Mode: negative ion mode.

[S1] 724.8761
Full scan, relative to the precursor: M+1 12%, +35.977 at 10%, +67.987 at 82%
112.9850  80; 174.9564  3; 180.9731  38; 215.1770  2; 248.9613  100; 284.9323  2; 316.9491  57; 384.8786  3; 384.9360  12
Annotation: Probably not a sample metabolite as such: salt cluster ion, C11H7O18F6Na8-. Retention 21.3 min. CE 25.

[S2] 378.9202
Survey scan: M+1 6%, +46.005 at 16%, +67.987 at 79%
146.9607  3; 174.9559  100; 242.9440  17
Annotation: Reads as inorganic or metal-containing ion. Retention 21.4 min. CE 25.

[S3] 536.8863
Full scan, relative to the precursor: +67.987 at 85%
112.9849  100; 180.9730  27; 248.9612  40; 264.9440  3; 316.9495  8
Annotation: Reads as inorganic or metal-containing ion. Retention 21.4 min. CE 25.

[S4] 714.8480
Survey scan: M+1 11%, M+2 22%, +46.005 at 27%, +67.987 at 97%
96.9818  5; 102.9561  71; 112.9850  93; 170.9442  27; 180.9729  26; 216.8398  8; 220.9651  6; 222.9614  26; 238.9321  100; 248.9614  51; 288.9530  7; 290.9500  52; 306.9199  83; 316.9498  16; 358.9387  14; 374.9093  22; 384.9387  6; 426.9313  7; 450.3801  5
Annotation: Probably not a sample metabolite as such: salt cluster ion, C10H10O20ClNa10-. Retention 21.4 min. CE 25.

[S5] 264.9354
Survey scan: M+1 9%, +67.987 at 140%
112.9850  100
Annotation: Reads as inorganic or metal-containing ion. A better scan would help confirm this. Retention 21.4 min. CE 25.

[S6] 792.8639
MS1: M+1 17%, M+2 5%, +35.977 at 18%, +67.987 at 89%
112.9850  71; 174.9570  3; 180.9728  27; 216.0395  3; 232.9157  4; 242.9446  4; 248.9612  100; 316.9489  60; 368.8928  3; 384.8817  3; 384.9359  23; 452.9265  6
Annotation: Probably not a sample metabolite as such: salt cluster ion, C12H8O20F6Na9-. Retention 21.4 min. CE 25.

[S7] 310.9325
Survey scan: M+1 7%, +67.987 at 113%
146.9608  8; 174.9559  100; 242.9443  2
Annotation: Reads as inorganic or metal-containing ion. Retention 21.4 min. CE 25.

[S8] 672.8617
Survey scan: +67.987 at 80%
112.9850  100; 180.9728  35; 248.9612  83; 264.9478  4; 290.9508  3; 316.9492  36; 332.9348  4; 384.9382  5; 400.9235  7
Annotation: Reads as inorganic or metal-containing ion. Retention 21.4 min. CE 25.

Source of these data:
Organism or sample type: Homo sapiens
Instrument: ABI Sciex 6600 TripleTOF
Study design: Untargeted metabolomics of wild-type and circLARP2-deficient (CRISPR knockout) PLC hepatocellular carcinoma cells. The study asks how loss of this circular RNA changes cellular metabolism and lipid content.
Genotype: circLARP2 knockout
Strain: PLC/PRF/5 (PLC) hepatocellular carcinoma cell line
Material: Cultured cells
Sample: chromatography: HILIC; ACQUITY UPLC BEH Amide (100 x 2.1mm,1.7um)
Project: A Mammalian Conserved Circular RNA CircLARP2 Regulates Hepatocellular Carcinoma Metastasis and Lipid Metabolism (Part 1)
